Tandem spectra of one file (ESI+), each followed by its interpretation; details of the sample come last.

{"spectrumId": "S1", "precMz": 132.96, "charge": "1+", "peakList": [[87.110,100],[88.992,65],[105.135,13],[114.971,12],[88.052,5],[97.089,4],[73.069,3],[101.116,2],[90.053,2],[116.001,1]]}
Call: Reads as inorganic or metal-containing ion. A better scan would help confirm this. Retention 324 s.

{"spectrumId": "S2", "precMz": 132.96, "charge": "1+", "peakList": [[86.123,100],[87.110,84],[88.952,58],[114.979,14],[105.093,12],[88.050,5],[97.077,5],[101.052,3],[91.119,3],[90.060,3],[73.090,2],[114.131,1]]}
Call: Reads as inorganic or metal-containing ion. A better scan would help confirm this. Retention 325 s.

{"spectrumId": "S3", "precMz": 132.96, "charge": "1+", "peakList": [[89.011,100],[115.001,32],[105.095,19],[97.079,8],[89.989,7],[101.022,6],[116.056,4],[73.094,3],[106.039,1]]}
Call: Reads as inorganic or metal-containing ion. A better scan would help confirm this. Retention 326 s.

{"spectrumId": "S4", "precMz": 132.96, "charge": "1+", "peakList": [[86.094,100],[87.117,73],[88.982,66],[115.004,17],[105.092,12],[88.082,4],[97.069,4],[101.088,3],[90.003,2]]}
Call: Reads as inorganic or metal-containing ion. A better scan would help confirm this. Retention 327 s.

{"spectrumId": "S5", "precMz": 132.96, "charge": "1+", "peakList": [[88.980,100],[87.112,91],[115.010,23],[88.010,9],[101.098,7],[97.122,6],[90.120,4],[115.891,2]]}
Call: Reads as inorganic or metal-containing ion. A better scan would help confirm this. Retention 329 s.

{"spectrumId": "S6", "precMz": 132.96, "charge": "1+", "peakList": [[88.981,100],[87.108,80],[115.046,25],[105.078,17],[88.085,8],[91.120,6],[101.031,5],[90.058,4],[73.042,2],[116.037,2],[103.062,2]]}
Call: Reads as inorganic or metal-containing ion. A better scan would help confirm this. Retention 330 s.

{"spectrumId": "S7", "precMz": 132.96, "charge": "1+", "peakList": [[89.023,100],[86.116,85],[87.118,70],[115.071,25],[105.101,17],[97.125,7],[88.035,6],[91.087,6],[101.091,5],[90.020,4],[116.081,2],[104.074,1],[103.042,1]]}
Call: Reads as inorganic or metal-containing ion. A better scan would help confirm this. Retention 331 s.

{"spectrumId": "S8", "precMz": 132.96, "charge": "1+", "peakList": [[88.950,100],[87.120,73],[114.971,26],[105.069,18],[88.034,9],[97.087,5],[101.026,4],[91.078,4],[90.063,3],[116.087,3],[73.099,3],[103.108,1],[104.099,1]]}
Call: Reads as inorganic or metal-containing ion. Retention 332 s.

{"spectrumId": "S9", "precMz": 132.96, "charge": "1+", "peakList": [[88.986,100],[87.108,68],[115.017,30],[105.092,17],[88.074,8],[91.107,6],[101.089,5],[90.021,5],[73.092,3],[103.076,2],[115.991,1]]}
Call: Reads as inorganic or metal-containing ion. A better scan would help confirm this. Retention 333 s.

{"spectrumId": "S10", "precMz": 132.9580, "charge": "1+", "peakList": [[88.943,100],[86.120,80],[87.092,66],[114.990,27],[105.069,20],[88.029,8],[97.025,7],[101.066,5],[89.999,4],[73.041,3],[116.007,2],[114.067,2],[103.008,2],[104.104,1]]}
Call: Reads as inorganic or metal-containing ion. A better scan would help confirm this. Retention 334 s.

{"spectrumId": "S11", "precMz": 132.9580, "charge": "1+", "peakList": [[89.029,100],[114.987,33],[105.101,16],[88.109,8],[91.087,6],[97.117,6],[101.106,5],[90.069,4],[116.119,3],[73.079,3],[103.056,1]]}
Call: Reads as inorganic or metal-containing ion. A better scan would help confirm this. Retention 335 s.

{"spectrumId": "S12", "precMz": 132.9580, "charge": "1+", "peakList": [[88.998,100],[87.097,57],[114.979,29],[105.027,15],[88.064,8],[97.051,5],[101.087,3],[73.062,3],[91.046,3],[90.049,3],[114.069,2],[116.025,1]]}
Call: Reads as inorganic or metal-containing ion. A better scan would help confirm this. Retention 336 s.

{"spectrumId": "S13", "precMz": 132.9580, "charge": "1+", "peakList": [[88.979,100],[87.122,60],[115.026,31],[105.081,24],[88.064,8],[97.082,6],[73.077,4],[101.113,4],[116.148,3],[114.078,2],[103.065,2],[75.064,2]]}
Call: Reads as inorganic or metal-containing ion. A better scan would help confirm this. Retention 337 s.

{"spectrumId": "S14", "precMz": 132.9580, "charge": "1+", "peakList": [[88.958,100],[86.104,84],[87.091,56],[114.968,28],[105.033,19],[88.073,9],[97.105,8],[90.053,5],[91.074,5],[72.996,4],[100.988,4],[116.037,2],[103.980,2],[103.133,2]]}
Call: Reads as inorganic or metal-containing ion. A better scan would help confirm this. Retention 338 s.

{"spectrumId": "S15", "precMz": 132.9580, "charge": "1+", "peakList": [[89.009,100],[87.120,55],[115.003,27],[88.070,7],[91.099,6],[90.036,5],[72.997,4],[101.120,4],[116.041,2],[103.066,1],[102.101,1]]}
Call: Reads as inorganic or metal-containing ion. A better scan would help confirm this. Retention 339 s.

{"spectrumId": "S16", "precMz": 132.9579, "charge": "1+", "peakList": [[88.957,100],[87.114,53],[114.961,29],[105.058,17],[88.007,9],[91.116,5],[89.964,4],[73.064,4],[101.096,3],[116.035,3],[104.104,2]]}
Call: Reads as inorganic or metal-containing ion. A better scan would help confirm this. Retention 341 s.

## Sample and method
Instrument: LTQ Orbitrap Velos (Thermo Scientific)
Study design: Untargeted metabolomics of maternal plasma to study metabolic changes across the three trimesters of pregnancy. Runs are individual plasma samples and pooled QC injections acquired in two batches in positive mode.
Run type: pooled QC
Data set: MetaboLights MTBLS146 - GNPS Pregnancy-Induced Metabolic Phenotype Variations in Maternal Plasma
Tags: Homo sapiens
